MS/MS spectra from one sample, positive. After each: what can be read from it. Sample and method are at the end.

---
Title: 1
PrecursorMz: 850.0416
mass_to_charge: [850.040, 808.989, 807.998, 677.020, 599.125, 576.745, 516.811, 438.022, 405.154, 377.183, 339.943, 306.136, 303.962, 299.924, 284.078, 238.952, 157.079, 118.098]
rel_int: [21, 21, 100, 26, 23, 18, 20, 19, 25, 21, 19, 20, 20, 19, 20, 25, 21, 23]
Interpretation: Precursor loses C3H6 to 807.998. Fragments with one fitting formula: 118.098 C4H12N3O+. Eluted at 5.3 min.

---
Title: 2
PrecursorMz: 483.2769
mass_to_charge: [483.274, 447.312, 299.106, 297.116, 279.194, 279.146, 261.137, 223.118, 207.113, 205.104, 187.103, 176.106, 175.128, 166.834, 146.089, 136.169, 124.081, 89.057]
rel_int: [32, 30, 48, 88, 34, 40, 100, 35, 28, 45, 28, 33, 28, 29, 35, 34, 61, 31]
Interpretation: Ion formula probably C22H43O11+. A better scan would help confirm this. Much of the strong signal is not assigned to this ion. Eluted at 4.7 min.

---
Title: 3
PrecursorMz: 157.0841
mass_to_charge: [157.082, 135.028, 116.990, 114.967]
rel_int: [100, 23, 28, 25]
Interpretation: Ion formula probably C6H14NaO3+. This ion alone may not settle the call. Eluted at 4.7 min.

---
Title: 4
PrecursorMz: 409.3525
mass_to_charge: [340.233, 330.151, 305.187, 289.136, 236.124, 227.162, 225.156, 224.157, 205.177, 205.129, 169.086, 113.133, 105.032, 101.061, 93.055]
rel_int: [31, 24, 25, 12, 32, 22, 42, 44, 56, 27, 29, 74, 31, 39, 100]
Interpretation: Possibly a dimer of the ion at 205.177. Fragments with one fitting formula: 113.133 C8H17+, 101.061 C5H9O2+, 93.055 C3H9O3+. Eluted at 4.7 min.

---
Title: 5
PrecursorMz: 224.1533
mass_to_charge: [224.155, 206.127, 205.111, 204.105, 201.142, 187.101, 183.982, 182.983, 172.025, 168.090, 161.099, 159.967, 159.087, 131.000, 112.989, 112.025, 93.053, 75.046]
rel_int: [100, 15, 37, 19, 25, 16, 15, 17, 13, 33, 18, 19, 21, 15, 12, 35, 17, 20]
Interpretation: Precursor loses C4H8 to 168.090. Eluted at 4.7 min.

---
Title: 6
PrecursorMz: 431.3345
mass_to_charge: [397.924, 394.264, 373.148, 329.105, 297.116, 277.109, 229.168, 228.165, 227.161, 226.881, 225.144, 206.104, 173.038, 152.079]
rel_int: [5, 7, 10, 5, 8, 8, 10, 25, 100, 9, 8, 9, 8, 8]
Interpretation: Tentatively the lipid MG O-8:0 (C11H24O3, [2M+Na]+). This ion alone may not settle the call. Confidence 0.57. Eluted at 5.2 min.
Annotated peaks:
227.161 C11H24NaO3+

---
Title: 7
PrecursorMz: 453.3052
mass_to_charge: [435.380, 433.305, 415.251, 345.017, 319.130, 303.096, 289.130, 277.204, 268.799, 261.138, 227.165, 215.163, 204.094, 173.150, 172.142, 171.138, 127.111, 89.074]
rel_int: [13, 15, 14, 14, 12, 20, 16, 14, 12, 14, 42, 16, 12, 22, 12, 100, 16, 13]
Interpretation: The ion is C22H45O9+. This ion alone may not settle the call. Much of the strong signal is not assigned to this ion. Eluted at 5.1 min.

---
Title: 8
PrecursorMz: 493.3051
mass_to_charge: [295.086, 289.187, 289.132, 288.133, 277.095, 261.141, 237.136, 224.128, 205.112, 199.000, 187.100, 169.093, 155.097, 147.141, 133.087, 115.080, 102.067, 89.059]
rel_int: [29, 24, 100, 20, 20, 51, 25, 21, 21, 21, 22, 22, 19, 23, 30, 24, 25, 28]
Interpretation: Fragments with one fitting formula: 89.059 C4H9O2+. Eluted at 4.7 min.

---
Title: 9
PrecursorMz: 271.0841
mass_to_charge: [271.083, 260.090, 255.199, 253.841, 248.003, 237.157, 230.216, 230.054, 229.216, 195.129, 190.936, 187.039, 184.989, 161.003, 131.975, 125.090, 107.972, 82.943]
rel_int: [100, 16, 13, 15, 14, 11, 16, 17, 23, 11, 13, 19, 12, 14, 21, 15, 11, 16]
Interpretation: The ion is C16H12N2NaO+. This ion alone may not settle the call. Much of the strong signal is not assigned to this ion. Eluted at 4.3 min.

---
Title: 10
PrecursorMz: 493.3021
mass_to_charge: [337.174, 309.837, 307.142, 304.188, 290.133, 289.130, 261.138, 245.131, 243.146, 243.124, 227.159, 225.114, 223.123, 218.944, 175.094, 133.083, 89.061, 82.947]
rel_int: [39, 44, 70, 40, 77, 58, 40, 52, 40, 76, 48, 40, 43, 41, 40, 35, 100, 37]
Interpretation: Fragments with one fitting formula: 89.061 C4H9O2+. Eluted at 4.7 min.

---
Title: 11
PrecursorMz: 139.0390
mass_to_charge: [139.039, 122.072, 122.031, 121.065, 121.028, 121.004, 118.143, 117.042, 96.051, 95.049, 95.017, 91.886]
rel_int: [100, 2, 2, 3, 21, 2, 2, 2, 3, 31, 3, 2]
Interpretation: C7H7O3+; most likely C7H6O3 as [M+H]+. No structure assigned. A better scan would help confirm this. Confidence 0.83. Eluted at 3.8 min.
Annotated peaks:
95.049 C6H7O+ (loss of CO2)
121.028 C7H5O2+ (loss of H2O)
139.039 C7H7O3+ precursor
Candidates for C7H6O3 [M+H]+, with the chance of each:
2-pyran-4-ylideneacetic acid, O=C(O)C=C1C=COC=C1 (8%)
4-Hydroxybenzoic acid, O=C(O)c1ccc(O)cc1 (5%)
3-hydroxybenzoic acid, O=C(O)c1cccc(O)c1 (4%)
O=C(O)C1=CC=CC12CO2 (in silico) (3%)
none of these (80%)

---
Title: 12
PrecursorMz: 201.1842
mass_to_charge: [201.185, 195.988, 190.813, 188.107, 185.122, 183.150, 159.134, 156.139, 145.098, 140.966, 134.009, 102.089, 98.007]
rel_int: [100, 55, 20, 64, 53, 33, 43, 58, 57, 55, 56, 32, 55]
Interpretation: Ion formula probably C12H25O2+. A better scan would help confirm this. Much of the strong signal is not assigned to this ion. Eluted at 3.7 min.

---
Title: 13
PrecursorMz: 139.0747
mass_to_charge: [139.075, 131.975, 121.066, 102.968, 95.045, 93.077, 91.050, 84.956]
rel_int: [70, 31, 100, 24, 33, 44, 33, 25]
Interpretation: C8H11O2+; most likely C8H10O2 as [M+H]+. No structure assigned. Eluted at 3.7 min.

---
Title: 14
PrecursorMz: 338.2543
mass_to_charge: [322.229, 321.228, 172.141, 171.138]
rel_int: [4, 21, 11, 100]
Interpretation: Likely 2-[2-[2-(2-hydroxyethoxy)ethoxy]ethoxy]ethyl octanoate, CCCCCCCC(=O)OCCOCCOCCOCCO (C16H32O6, [M+NH4]+). Confidence 0.70. Eluted at 5.0 min.
Annotated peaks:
171.138 C10H19O2+ from *CCOC(=O)CCCCCCC
321.228 C16H33O6+ (loss of NH3)
Candidates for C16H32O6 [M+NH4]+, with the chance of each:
2-[2-[2-(2-hydroxyethoxy)ethoxy]ethoxy]ethyl octanoate, CCCCCCCC(=O)OCCOCCOCCOCCO (70%)
CCCCC(CC)C(=O)OCCOCCOCCOCCO (4%)
none of these (26%)

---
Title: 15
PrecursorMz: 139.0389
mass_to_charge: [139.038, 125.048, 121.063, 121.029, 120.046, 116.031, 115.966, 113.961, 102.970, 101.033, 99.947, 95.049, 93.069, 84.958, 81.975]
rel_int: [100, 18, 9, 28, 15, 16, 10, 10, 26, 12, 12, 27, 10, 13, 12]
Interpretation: C7H7O3+; most likely C7H6O3 as [M+H]+. No structure assigned. Eluted at 3.8 min.

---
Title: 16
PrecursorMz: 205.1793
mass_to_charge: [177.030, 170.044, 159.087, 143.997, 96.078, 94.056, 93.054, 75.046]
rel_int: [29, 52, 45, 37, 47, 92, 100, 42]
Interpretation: Tentatively the lipid MG O-8:0 (C11H24O3, [M+H]+). Much of the strong signal is not assigned to this ion. Eluted at 5.2 min.

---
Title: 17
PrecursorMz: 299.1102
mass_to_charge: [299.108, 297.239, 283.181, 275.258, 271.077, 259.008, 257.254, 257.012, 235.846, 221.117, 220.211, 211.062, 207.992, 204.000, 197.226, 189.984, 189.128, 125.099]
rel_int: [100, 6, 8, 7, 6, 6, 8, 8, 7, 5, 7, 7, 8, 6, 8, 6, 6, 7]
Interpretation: The ion is C12H20NaO7+. A better scan would help confirm this. Eluted at 4.0 min.

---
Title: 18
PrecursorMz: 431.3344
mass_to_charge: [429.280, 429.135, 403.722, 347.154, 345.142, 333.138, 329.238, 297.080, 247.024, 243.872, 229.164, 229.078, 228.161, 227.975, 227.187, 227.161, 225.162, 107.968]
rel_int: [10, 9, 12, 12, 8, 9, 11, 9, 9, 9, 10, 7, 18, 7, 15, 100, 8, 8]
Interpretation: Tentatively the lipid MG O-8:0 (C11H24O3, [2M+Na]+). This ion alone may not settle the call. Confidence 0.57. Eluted at 5.2 min.
Annotated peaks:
227.161 C11H24NaO3+

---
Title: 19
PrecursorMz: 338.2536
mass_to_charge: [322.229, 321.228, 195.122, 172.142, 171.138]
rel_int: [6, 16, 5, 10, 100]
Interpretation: Precursor loses NH3 to 321.228. Formula candidates: C16H36NO6+ 0.68. The first would be C16H32O6 as [M+NH4]+. Under C16H36NO6+: main product ions: 321.228 C16H33O6+, 195.122 C8H19O5+, 171.138 C10H19O2+. Eluted at 5.0 min.

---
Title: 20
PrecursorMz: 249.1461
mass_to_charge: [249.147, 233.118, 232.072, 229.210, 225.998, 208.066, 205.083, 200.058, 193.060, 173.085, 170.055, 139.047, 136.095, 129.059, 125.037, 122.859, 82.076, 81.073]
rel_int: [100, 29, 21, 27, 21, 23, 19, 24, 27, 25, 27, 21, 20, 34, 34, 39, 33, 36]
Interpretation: The ion is C13H22NaO3+. This ion alone may not settle the call. Much of the strong signal is not assigned to this ion. Eluted at 5.3 min.

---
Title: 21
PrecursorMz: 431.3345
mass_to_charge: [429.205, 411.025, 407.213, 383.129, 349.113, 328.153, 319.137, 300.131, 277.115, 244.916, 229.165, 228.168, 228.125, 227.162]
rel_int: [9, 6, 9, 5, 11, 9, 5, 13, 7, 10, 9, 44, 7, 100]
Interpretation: Tentatively the lipid MG O-8:0 (C11H24O3, [2M+Na]+). This ion alone may not settle the call. Confidence 0.57. Eluted at 5.2 min.

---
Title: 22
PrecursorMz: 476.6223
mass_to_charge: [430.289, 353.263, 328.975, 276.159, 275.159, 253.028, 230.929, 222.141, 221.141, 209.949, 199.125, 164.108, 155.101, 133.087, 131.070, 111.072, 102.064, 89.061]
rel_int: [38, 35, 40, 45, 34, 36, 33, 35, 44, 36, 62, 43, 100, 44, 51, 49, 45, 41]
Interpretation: Fragments with one fitting formula: 164.108 C10H14NO+, 89.061 C4H9O2+. Eluted at 3.9 min.

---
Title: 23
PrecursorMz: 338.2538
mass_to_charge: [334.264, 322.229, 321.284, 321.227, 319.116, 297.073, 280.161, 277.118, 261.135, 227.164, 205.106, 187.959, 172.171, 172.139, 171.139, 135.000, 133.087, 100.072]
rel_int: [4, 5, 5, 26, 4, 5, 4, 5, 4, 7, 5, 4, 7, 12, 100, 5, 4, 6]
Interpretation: Ion formula probably C16H36NO6+. Confidence 0.54. Eluted at 4.9 min.
Annotated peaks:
171.139 C10H19O2+
172.171 C10H22NO+
227.164 C13H23O3+
321.227 C16H33O6+ (loss of NH3)
Candidates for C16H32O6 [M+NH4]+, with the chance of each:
CCCCC(CC)C(=O)OCCOCCOCCOCCO (13%)
2-[2-[2-(2-hydroxyethoxy)ethoxy]ethoxy]ethyl octanoate, CCCCCCCC(=O)OCCOCCOCCOCCO (7%)
none of these (80%)

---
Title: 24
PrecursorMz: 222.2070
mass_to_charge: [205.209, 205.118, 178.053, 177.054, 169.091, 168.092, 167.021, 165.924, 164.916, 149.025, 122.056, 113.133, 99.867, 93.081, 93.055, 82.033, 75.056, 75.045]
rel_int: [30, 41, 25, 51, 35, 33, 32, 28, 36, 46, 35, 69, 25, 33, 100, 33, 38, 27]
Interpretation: Ion formula probably C11H28NO3+. A better scan would help confirm this. Much of the strong signal is not assigned to this ion. Eluted at 4.8 min.

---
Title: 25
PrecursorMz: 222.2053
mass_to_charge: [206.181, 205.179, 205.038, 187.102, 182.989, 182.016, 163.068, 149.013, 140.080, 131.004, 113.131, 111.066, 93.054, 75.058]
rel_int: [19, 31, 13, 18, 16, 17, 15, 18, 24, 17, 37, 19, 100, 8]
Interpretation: The ion is C11H28NO3+. A better scan would help confirm this. Eluted at 4.7 min.

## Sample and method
Organism listed for the study: Homo sapiens
Instrument: maXis
Material: personal beauty product
Method: UPLC-Q-TOF maXis positive mode
Study: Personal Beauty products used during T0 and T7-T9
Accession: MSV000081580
